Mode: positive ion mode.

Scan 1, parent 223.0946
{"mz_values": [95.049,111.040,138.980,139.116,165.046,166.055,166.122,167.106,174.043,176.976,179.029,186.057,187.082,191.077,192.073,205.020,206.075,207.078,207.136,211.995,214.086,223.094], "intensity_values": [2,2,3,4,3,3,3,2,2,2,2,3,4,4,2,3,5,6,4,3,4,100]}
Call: Ion formula probably C10H16NaO4+. This scan alone may not settle the call. It comes off at 1.1 min.

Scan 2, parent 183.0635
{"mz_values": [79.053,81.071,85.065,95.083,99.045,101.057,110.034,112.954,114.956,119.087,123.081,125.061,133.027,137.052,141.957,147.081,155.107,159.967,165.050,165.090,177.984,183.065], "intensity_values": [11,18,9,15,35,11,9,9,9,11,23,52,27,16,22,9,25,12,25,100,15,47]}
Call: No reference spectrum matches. Formula: undetermined. By mass alone: 123.081 C8H11O+, 110.034 C4H4N3O+, 85.065 C5H9O+. It comes off at 1.1 min.

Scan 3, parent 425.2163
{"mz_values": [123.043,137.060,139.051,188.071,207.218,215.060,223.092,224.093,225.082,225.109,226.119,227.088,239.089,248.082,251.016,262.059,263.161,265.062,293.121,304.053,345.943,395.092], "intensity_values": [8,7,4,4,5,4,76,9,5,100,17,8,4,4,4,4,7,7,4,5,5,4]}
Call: Ion formula probably C23H29N4O4+. This scan alone may not settle the call. It comes off at 1.2 min.

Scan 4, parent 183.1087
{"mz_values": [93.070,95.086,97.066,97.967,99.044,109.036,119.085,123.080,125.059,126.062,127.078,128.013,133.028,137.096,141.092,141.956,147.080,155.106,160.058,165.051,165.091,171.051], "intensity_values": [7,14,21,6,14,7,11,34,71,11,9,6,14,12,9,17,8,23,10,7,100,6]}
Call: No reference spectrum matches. Formula: undetermined. It comes off at 1.2 min.

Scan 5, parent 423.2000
{"mz_values": [132.084,139.028,151.039,181.088,183.097,186.121,195.102,213.110,217.072,221.091,223.095,224.097,225.109,226.110,253.864,265.101,271.096,280.064,281.112,291.092,327.021,348.979], "intensity_values": [5,6,7,5,6,5,7,5,5,6,100,10,86,9,5,5,6,5,6,6,5,7], "ann": ["","","C8H7O3+","","","","","","","","C10H16NaO4+","","C10H18NaO4+ (loss of C10H14O4)","","","","","","","","",""]}
Call: Ion formula probably C20H32NaO8+. This scan alone may not settle the call. Estimated probability 0.79. It comes off at 1.2 min.

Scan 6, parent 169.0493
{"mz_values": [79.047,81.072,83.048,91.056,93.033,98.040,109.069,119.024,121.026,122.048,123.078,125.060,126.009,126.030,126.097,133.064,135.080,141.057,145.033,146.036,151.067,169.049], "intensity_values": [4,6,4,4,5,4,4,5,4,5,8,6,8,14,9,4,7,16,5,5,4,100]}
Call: Ion formula probably C8H9O4+. It comes off at 1.3 min.

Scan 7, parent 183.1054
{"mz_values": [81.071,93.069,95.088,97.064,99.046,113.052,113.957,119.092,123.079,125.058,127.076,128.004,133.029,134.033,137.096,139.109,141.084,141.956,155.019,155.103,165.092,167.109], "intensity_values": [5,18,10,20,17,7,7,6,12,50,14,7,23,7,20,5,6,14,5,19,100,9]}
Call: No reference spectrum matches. Formula: undetermined. It comes off at 1.3 min.

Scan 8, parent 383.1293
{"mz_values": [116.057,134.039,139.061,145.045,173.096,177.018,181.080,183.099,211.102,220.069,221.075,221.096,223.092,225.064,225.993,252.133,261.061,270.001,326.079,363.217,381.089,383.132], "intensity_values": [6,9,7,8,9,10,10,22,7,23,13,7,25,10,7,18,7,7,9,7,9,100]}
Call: Ion formula probably C16H24NaO9+. This scan alone may not settle the call. It comes off at 1.5 min.

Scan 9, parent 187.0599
{"mz_values": [81.071,95.047,99.077,127.038,137.017,138.090,140.083,141.047,141.086,144.993,145.990,155.033,163.944,166.027,187.059], "intensity_values": [7,9,7,27,6,5,9,13,7,7,7,100,8,7,18], "ann": ["","","","C6H7O3+ (loss of C2H4O2)","","","","","","","","C7H7O4+ (loss of CH4O)","","","C8H11O5+ (precursor)"]}
Call: C8H11O5+; most likely C8H10O5 as [M+H]+. No structure assigned. Estimated probability 0.78. It comes off at 1.5 min.
Possible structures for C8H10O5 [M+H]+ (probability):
  COC1OCC(O)C2OC(=O)C=C12, p=0.04
  2,4-dimethoxybenzene-1,3,5-triol, COc1c(O)cc(O)c(OC)c1O, p=0.04
  COCC1=C(C(=O)CO)COC1=O (in silico), p=0.03
  not listed, p=0.89

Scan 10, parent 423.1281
{"mz_values": [123.043,133.063,139.032,139.075,140.049,145.046,165.054,166.058,171.117,179.063,204.037,207.063,208.080,223.093,225.109,238.113,273.069,275.098,276.101,291.087,292.097,393.046], "intensity_values": [25,6,17,6,8,8,11,11,6,9,6,8,9,23,17,6,8,8,7,100,11,9], "ann": ["C7H7O2+","","","C8H11O2+","","","C9H9O3+","","C13H15+","","","","","","","","","","","C15H15O6+ (loss of C5H8O4)","",""]}
Call: C20H23O10+; most likely C20H22O10 as [M+H]+. No structure assigned. Estimated probability 0.81. It comes off at 1.5 min.

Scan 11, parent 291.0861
{"mz_values": [115.054,123.044,139.039,140.041,143.049,147.043,151.041,153.058,163.041,165.054,166.058,169.052,179.068,181.051,207.063,208.068,225.101,234.118,273.078,291.086], "intensity_values": [3,56,100,8,2,11,3,4,6,26,5,6,5,4,16,2,2,2,6,43], "ann": ["","C7H7O2+ (loss of C8H8O4)","C7H7O3+ (loss of C8H8O3)","","","C9H7O2+ (loss of C6H8O4)","","","","C9H9O3+ (loss of C6H6O3)","","","","","","","","","","C15H15O6+ (precursor)"]}
Call: The ion is C15H15O6+. This scan alone may not settle the call. Estimated probability 0.98. It comes off at 1.6 min.
Possible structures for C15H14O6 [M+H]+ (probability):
  epicatechin, Oc1cc(O)c2c(c1)OC(c1ccc(O)c(O)c1)C(O)C2, p=0.23
  O=C1C=CC(C2Oc3cc(O)cc(O)c3CC2O)CC1=O, p=0.04
  not listed, p=0.73

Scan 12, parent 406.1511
{"mz_values": [104.070,123.043,139.041,151.040,169.059,175.049,207.063,209.078,217.076,221.072,236.101,242.056,291.053,291.099,303.089,304.092,318.103,332.057,379.048,389.149,396.784,406.151], "intensity_values": [16,11,4,20,5,4,5,6,3,8,8,3,3,5,100,11,4,3,3,3,9,6], "ann": ["C4H10NO2+","C7H7O2+","","","","","","","","","","","","","C19H13NO3+•","","","","","","","C20H24NO8+ (precursor)"]}
Call: Ion formula probably C20H24NO8+. This scan alone may not settle the call. Estimated probability 0.75. It comes off at 1.7 min.
Possible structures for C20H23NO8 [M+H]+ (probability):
  O=C(O)CCCNCc1c(O)cc(O)c2c1OC(c1ccc(O)c(O)c1)C(O)C2 (in silico), p=0.14
  not listed, p=0.86

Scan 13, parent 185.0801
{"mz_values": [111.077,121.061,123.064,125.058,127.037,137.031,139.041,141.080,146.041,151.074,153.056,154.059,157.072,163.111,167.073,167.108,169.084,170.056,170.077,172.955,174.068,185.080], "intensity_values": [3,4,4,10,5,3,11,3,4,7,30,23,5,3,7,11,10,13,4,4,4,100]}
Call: Ion formula probably C9H13O4+. This scan alone may not settle the call. It comes off at 1.8 min.

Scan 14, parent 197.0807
{"mz_values": [109.111,115.007,124.041,125.060,126.933,137.063,151.039,152.072,153.086,159.022,163.149,167.071,171.135,173.077,173.984,174.050,175.063,179.070,179.099,180.070,181.083,197.081], "intensity_values": [4,3,3,18,4,6,50,3,3,3,3,5,3,3,3,4,3,38,4,7,5,100], "ann": ["","","","C7H9O2+ (loss of C3H4O2)","","","C8H7O3+ (loss of C2H6O)","","","","","C9H11O3+ (loss of CH2O)","","","","","","C10H11O3+ (loss of H2O)","","","","C10H13O4+ (precursor)"]}
Call: Tentatively beta-Hydroxypropiovanillone, COc1cc(C(=O)CCO)ccc1O (C10H12O4, [M+H]+). This scan alone may not settle the call. Estimated probability 0.54. It comes off at 1.8 min.
Possible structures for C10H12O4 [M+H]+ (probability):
  beta-Hydroxypropiovanillone, COc1cc(C(=O)CCO)ccc1O, p=0.54
  3-hydroxy-1-(3-hydroxy-4-methoxyphenyl)propan-1-one, COc1ccc(C(=O)CCO)cc1O, p=0.03
  not listed, p=0.43

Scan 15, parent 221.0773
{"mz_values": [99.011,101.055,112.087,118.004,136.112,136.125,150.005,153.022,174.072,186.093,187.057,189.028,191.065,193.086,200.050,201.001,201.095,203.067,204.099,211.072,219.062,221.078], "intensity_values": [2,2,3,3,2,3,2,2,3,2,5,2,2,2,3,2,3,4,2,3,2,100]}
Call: Ion formula probably C10H14NaO4+. This scan alone may not settle the call. It comes off at 1.8 min.

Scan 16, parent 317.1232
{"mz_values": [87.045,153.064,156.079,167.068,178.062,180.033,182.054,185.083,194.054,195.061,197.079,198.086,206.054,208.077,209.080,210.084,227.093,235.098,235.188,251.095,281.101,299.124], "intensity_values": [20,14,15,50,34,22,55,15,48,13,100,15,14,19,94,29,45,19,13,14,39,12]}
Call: Ion formula probably C14H21O8+. Some main peaks are unassigned, so the spectrum may be mixed. It comes off at 1.8 min.

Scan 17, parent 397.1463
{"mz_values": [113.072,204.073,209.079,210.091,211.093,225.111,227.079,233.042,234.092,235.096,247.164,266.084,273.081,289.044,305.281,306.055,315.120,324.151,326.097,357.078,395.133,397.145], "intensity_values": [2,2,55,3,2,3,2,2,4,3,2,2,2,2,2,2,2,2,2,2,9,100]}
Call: Ion formula probably C17H26NaO9+. This scan alone may not settle the call. It comes off at 1.9 min.

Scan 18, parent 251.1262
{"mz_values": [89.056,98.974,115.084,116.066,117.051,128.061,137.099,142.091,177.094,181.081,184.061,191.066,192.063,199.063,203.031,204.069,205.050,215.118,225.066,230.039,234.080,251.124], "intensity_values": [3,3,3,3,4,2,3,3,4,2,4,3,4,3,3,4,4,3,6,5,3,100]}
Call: Ion formula probably C12H20NaO4+. This scan alone may not settle the call. It comes off at 1.9 min.

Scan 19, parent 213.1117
{"mz_values": [79.055,83.084,107.050,110.068,132.052,135.079,149.062,149.938,153.089,158.028,163.046,163.075,163.120,164.077,166.105,167.070,168.073,181.090,195.102,202.097,210.102,213.111], "intensity_values": [4,3,17,3,3,6,4,4,4,3,4,38,4,5,3,100,9,5,71,4,3,44], "ann": ["C6H7+ (loss of C5H10O4)","","C7H7O+ (loss of C4H10O3)","","","C9H11O+ (loss of C2H6O3)","","","","","","C10H11O2+ (loss of CH6O2)","","","","C9H11O3+ (loss of C2H6O)","","","","","","C11H17O4+ (precursor)"]}
Call: C11H17O4+; most likely C11H16O4 as [M+H]+. No structure assigned. This scan alone may not settle the call. Estimated probability 0.77. It comes off at 2.0 min.
Possible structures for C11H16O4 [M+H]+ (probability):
  4-(3-hydroxypropyl)-2,6-dimethoxyphenol, COc1cc(CCCO)cc(OC)c1O, p=0.19
  5-(3-Hydroxypropyl)-2,3-dimethoxyphenol, COc1cc(CCCO)cc(O)c1OC, p=0.08
  not listed, p=0.73

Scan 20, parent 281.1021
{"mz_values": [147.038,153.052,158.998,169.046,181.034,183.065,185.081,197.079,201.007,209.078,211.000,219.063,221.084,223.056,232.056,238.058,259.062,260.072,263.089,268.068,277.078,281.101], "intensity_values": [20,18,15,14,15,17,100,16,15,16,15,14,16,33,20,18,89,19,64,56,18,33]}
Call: The ion is C14H17O6+. This scan alone may not settle the call. Some main peaks are unassigned, so the spectrum may be mixed. It comes off at 2.0 min.

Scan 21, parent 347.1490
{"mz_values": [125.059,127.037,153.054,154.062,155.087,170.056,179.088,185.080,186.085,211.075,212.078,225.093,228.094,249.081,251.102,253.093,257.095,268.074,275.102,293.117,311.128], "intensity_values": [8,2,24,8,4,5,2,100,13,18,4,2,2,2,3,4,6,2,2,3,8], "ann": ["C7H9O2+","","C8H9O3+ (loss of C11H14O3)","","","","","C9H13O4+ (loss of C10H10O2)","","C14H11O2+ (loss of C5H12O4)","","","","","","","C19H13O+ (loss of H10O5)","","","","C19H19O4+ (loss of 2 H2O)"]}
Call: Ion formula probably C19H23O6+. Estimated probability 0.56. It comes off at 2.0 min.

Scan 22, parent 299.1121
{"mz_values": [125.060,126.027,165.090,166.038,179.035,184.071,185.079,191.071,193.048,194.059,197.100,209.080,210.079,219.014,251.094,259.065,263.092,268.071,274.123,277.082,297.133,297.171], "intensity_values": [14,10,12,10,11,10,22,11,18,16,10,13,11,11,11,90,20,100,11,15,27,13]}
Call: Ion formula probably C14H19O7+. Another ion of the same compound would help confirm this. Some main peaks are unassigned, so the spectrum may be mixed. It comes off at 2.0 min.
